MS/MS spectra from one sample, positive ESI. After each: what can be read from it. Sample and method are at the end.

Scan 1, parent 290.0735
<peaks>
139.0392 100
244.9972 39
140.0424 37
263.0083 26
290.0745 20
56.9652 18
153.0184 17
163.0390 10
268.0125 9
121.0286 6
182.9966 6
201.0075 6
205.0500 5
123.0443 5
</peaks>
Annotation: Ion formula probably C15H13O6+. The selected precursor is its M+1 isotope peak. (p = 0.78). Retention time: 8.0 min.

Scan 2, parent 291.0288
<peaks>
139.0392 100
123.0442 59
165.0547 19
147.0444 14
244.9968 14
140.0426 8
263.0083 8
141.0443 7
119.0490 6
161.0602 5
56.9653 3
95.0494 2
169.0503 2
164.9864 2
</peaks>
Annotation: Small ions: 139.0392 C7H7O3+, 123.0442 C7H7O2+. No formula scored well. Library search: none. Retention time: 8.1 min.

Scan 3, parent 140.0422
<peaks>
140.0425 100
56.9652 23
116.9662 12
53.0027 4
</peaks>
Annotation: Ion formula probably C7H7O3+. The selected precursor is its M+1 isotope peak. Retention time: 8.2 min.

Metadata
Organism or sample type: Camellia sinensis
Mass spectrometer: Thermo Q-Exactive Focus
This injection: factory: China Tea (Hunan) Anhua 1st Factory Co. Ltd; material: dark tea leaves; time: 2 years storage; treatment: Tian-jian tea
Title: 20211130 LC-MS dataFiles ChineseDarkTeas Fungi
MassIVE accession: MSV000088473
